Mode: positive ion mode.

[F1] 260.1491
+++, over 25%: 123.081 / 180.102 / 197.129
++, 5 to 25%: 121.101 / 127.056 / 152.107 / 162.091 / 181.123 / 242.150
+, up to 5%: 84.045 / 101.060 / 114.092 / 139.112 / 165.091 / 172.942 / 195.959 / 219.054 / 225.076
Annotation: Tentative composition C12H22NO5+. RT 2.0 min.
Annotated peaks: 152.107: C9H14NO+ (loss of C3H8O4); 162.091: C10H12NO+ (loss of C2H10O4); 180.102: C10H14NO2+ (loss of C2H8O3); 181.123: C11H17O2+ (loss of CH5NO3)

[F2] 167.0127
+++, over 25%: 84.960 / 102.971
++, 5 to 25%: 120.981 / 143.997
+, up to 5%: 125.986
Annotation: Likely inorganic or metal-containing ion. RT 2.0 min.

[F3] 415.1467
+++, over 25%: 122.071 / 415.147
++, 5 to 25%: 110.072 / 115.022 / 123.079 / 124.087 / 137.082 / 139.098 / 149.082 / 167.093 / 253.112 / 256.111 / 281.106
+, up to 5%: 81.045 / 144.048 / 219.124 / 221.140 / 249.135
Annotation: Small ions: 167.093 C7H11N4O+, 149.082 C7H9N4+, 139.098 C6H11N4+, 137.082 C6H9N4+, 124.087 C6H10N3+, 122.071 C6H8N3+, 110.072 C5H8N3+, 81.045 C4H5N2+. Tentative formulas, best first: C17H27N4O4S2+ 0.10. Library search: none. RT 2.1 min.

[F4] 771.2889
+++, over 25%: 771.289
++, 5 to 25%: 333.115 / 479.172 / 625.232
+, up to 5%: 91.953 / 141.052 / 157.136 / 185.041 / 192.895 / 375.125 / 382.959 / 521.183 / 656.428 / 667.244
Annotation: Ion C30H52NaO21+, likely [M+Na]+ of C30H52O21; structure open. RT 2.1 min.

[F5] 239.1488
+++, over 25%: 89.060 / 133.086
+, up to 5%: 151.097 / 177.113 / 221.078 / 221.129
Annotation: Likely pentaethylene glycol, OCCOCCOCCOCCOCCO or a close isomer (C10H22O6, [M+H]+). Likely class: Organooxygen compounds. RT 2.1 min.
Possible structures for C10H22O6 [M+H]+ (probability): 0.44 pentaethylene glycol, OCCOCCOCCOCCOCCO; 0.56 something else
Annotated peaks: 89.060: C4H9O2+ (loss of C6H14O4); 133.086: C6H13O3+ (loss of C4H10O3)

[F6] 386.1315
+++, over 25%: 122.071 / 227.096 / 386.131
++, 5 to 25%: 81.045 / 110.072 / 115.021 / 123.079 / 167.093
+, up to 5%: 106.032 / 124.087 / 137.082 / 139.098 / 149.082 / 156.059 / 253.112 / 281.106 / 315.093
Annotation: Small ions: 167.093 C7H11N4O+, 122.071 C6H8N3+, 110.072 C5H8N3+, 81.045 C4H5N2+. No formula scored well. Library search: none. RT 2.1 min.

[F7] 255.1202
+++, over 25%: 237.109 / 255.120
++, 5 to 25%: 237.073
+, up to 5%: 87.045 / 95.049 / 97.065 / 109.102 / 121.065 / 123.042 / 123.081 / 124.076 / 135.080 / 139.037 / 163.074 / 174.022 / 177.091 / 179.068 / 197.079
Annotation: Tentative composition C11H20NaO5+. This spectrum alone may not be enough to confirm it. RT 2.1 min.
Annotated peaks: 87.045: C4H7O2+ (loss of C7H13NaO3); 95.049: C6H7O+ (loss of C5H13NaO4); 97.065: C6H9O+ (loss of C5H11NaO4); 109.102: C8H13+ (loss of C3H7NaO5); 123.042: C5H8NaO2+ (loss of C6H12O3); 163.074: C8H12NaO2+ (loss of C3H8O3); 177.091: C11H13O2+ (loss of H7NaO3); 179.068: C8H12NaO3+ (loss of C3H8O2); 197.079: C8H14NaO4+ (loss of C3H6O); 237.109: C11H18NaO4+ (loss of H2O); 255.120: C11H20NaO5+ (precursor)

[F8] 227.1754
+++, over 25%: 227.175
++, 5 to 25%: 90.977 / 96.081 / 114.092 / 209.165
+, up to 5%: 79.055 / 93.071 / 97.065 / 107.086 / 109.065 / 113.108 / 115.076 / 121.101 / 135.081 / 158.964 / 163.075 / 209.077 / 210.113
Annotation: Tentative composition C12H23N2O2+. RT 2.2 min.
Annotated peaks: 79.055: C6H7+ (loss of C6H16N2O2); 96.081: C6H10N+ (loss of C6H13NO2); 97.065: C6H9O+ (loss of C6H14N2O); 113.108: C6H13N2+ (loss of C6H10O2); 114.092: C6H12NO+ (loss of C6H11NO); 115.076: C6H11O2+ (loss of C6H12N2); 135.081: C9H11O+ (loss of C3H12N2O); 209.165: C12H21N2O+ (loss of H2O); 227.175: C12H23N2O2+ (precursor)

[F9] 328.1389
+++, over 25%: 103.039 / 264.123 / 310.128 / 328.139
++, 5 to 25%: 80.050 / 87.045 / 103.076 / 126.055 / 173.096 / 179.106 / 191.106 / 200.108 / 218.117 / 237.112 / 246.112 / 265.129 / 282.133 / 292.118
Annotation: Ion C15H22NO7+, likely [M+H]+ of C15H21NO7; structure open. Likely class: Carboxylic acids and derivatives. RT 2.2 min.
Possible structures for C15H21NO7 [M+H]+ (probability): 0.27 CC(=CC1OC(=O)C(C)C1O)C1CNC(C(=O)O)C1CC(=O)O; 0.73 something else
Annotated peaks: 80.050: C5H6N+; 87.045: C4H7O2+; 103.039: C4H7O3+; 103.076: C5H11O2+; 126.055: C6H8NO2+; 173.096: C12H13O+ (loss of C3H9NO6); 179.106: C11H15O2+ (loss of C4H7NO5); 191.106: C12H15O2+ (loss of C3H7NO5); 200.108: C13H14NO+ (loss of C2H8O6); 218.117: C13H16NO2+ (loss of C2H6O5); 237.112: C13H17O4+ (loss of C2H5NO3); 264.123: C14H18NO4+ (loss of CH2O2 + H2O); 292.118: C15H18NO5+ (loss of 2 H2O); 310.128: C15H20NO6+ (loss of H2O); 328.139: C15H22NO7+ (precursor)

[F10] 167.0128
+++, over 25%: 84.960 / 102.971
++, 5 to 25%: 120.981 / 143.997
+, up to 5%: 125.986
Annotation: Likely inorganic or metal-containing ion. RT 2.2 min.

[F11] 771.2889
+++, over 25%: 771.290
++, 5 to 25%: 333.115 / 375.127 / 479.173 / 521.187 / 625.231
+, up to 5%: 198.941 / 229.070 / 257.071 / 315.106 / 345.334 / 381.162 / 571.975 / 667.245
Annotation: Ion C30H52NaO21+, likely [M+Na]+ of C30H52O21; structure open. RT 2.2 min.

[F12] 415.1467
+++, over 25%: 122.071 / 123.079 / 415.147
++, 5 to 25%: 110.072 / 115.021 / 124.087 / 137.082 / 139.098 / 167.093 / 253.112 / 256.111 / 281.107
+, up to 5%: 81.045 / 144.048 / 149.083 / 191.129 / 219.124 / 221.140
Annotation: Small ions: 167.093 C7H11N4O+, 149.083 C7H9N4+, 139.098 C6H11N4+, 137.082 C6H9N4+, 124.087 C6H10N3+, 122.071 C6H8N3+, 110.072 C5H8N3+, 81.045 C4H5N2+. Tentative formulas, best first: C17H27N4O4S2+ 0.20. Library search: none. RT 2.2 min.

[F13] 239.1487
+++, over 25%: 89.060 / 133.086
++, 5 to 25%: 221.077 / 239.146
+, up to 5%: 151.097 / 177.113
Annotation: [M+H]+ of C10H22O6, probably pentaethylene glycol, OCCOCCOCCOCCOCCO. RT 2.2 min.
Possible structures for C10H22O6 [M+H]+ (probability): 0.89 pentaethylene glycol, OCCOCCOCCOCCOCCO; 0.11 something else
Annotated peaks: 89.060: C4H9O2+ (*CCOCCO); 133.086: C6H13O3+ (*CCOCCOCCO)

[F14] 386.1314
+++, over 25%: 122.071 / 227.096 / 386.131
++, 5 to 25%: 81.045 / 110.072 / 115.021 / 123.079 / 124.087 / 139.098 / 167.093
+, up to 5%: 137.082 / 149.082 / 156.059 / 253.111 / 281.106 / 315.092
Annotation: Small ions: 167.093 C7H11N4O+, 139.098 C6H11N4+, 124.087 C6H10N3+, 122.071 C6H8N3+, 110.072 C5H8N3+, 81.045 C4H5N2+. No formula scored well. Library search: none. RT 2.2 min.

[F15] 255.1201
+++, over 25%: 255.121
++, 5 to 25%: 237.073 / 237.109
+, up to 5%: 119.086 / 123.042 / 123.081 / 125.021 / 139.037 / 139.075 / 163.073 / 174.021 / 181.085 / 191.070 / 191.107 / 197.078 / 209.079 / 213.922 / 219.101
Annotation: Tentative composition C11H20NaO5+. This spectrum alone may not be enough to confirm it. RT 2.2 min.
Annotated peaks: 123.042: C5H8NaO2+ (loss of C6H12O3); 125.021: C4H6NaO3+ (loss of C7H14O2); 139.037: C5H8NaO3+ (loss of C6H12O2); 163.073: C8H12NaO2+ (loss of C3H8O3); 197.078: C8H14NaO4+ (loss of C3H6O); 209.079: C9H14NaO4+ (loss of C2H6O); 237.109: C11H18NaO4+ (loss of H2O); 255.121: C11H20NaO5+ (precursor)

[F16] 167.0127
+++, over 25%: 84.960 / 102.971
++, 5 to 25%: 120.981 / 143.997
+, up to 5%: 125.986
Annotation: Likely inorganic or metal-containing ion. RT 2.3 min.

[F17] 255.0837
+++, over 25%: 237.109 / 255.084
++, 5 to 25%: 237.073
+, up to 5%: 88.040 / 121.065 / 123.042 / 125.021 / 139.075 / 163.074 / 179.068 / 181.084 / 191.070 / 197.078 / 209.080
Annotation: Ion C10H16NaO6+, likely [M+Na]+ of C10H16O6; structure open. RT 2.3 min.

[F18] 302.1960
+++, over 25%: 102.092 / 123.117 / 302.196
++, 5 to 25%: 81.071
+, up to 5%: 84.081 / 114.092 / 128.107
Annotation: Tentatively CC1(C)CC(OC(=O)CCC(=O)O)CC(C)(C)N1CCO (C15H27NO5, [M+H]+). RT 2.3 min.
Possible structures for C15H27NO5 [M+H]+ (probability): 0.65 CC1(C)CC(OC(=O)CCC(=O)O)CC(C)(C)N1CCO; 0.05 CC1(C)CC(O)CC(C)(C)N1CCOC(=O)CCC(=O)O; 0.04 CCON1C(C)(C)CC(OC(=O)CCC(=O)O)CC1(C)C; 0.03 CC(O)N1C(C)(C)CC(OC(=O)CCC(=O)O)CC1(C)C; 0.23 something else
Annotated peaks: 81.071: C6H9+; 84.081: C5H10N+; 102.092: C5H12NO+; 123.117: C9H15+ (loss of C6H13NO5); 302.196: C15H28NO5+ (precursor)

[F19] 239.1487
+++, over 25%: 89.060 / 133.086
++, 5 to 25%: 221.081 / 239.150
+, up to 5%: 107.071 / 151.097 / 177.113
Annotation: [M+H]+ of C10H22O6, probably pentaethylene glycol, OCCOCCOCCOCCOCCO. Likely class: Organooxygen compounds. RT 2.3 min.
Possible structures for C10H22O6 [M+H]+ (probability): 0.84 pentaethylene glycol, OCCOCCOCCOCCOCCO; 0.16 something else
Annotated peaks: 89.060: C4H9O2+ (*CCOCCO); 133.086: C6H13O3+ (*CCOCCOCCO); 177.113: C8H17O4+ (*CCOCCOCCOCCO); 239.150: C10H23O6+ (precursor)

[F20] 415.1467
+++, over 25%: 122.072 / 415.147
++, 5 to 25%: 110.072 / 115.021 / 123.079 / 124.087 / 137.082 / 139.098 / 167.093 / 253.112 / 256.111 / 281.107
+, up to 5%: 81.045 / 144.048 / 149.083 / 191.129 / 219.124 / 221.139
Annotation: Small ions: 167.093 C7H11N4O+, 149.083 C7H9N4+, 139.098 C6H11N4+, 137.082 C6H9N4+, 124.087 C6H10N3+, 122.072 C6H8N3+, 110.072 C5H8N3+, 81.045 C4H5N2+. Tentative formulas, best first: C17H27N4O4S2+ 0.23. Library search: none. RT 2.3 min.

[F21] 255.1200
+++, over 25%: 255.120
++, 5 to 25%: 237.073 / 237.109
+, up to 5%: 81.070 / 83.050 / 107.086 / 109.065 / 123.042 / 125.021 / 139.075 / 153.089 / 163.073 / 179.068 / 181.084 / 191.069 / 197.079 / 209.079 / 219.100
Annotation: Tentative composition C11H20NaO5+. This spectrum alone may not be enough to confirm it. RT 2.4 min.
Annotated peaks: 83.050: C5H7O+ (loss of C6H13NaO4); 123.042: C5H8NaO2+ (loss of C6H12O3); 125.021: C4H6NaO3+ (loss of C7H14O2); 139.075: C8H11O2+ (loss of C3H9NaO3); 163.073: C8H12NaO2+ (loss of C3H8O3); 179.068: C8H12NaO3+ (loss of C3H8O2); 181.084: C8H14NaO3+ (loss of C3H6O2); 197.079: C8H14NaO4+ (loss of C3H6O); 209.079: C9H14NaO4+ (loss of C2H6O); 237.109: C11H18NaO4+ (loss of H2O); 255.120: C11H20NaO5+ (precursor)

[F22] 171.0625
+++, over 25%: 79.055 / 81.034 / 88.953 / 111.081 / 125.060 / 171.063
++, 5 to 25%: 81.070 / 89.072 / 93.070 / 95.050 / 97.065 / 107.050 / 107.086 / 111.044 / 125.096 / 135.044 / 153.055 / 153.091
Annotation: Ion C6H12NaO4+, likely [M+Na]+ of C6H12O4; structure open. RT 2.4 min.

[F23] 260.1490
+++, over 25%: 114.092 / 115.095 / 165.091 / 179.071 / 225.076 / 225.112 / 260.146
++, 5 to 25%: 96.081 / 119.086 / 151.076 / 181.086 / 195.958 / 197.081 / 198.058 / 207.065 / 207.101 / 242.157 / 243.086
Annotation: Tentative composition C12H22NO5+. RT 2.4 min.
Annotated peaks: 96.081: C6H10N+ (loss of C6H12O5); 114.092: C6H12NO+ (loss of C6H10O4); 119.086: C9H11+ (loss of C3H11NO5); 151.076: C9H11O2+ (loss of C3H11NO3); 165.091: C10H13O2+ (loss of C2H9NO3); 179.071: C10H11O3+ (loss of C2H11NO2); 181.086: C10H13O3+ (loss of C2H9NO2); 197.081: C10H13O4+ (loss of C2H9NO); 207.101: C12H15O3+ (loss of 2 H2O + NH3); 225.112: C12H17O4+ (loss of H2O + NH3)

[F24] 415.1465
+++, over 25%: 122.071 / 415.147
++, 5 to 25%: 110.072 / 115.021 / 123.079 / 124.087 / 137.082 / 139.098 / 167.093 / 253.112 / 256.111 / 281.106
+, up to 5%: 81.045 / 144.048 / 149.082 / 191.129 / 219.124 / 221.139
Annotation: Small ions: 167.093 C7H11N4O+, 149.082 C7H9N4+, 139.098 C6H11N4+, 137.082 C6H9N4+, 124.087 C6H10N3+, 122.071 C6H8N3+, 110.072 C5H8N3+, 81.045 C4H5N2+. Tentative formulas, best first: C17H27N4O4S2+ 0.23. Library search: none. RT 2.4 min.

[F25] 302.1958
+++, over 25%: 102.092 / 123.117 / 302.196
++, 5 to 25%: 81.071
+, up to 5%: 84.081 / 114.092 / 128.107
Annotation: Tentatively CC1(C)CC(OC(=O)CCC(=O)O)CC(C)(C)N1CCO (C15H27NO5, [M+H]+). RT 2.4 min.
Possible structures for C15H27NO5 [M+H]+ (probability): 0.65 CC1(C)CC(OC(=O)CCC(=O)O)CC(C)(C)N1CCO; 0.05 CC1(C)CC(O)CC(C)(C)N1CCOC(=O)CCC(=O)O; 0.04 CCON1C(C)(C)CC(OC(=O)CCC(=O)O)CC1(C)C; 0.03 CC(O)N1C(C)(C)CC(OC(=O)CCC(=O)O)CC1(C)C; 0.23 something else
Annotated peaks: 81.071: C6H9+; 102.092: C5H12NO+; 114.092: C6H12NO+ (loss of C9H16O4); 123.117: C9H15+ (loss of C6H13NO5); 302.196: C15H28NO5+ (precursor)

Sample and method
Source given for the study: environmental samples
Instrument: Q Exactive
Sample metadata: method: positive mode
Project: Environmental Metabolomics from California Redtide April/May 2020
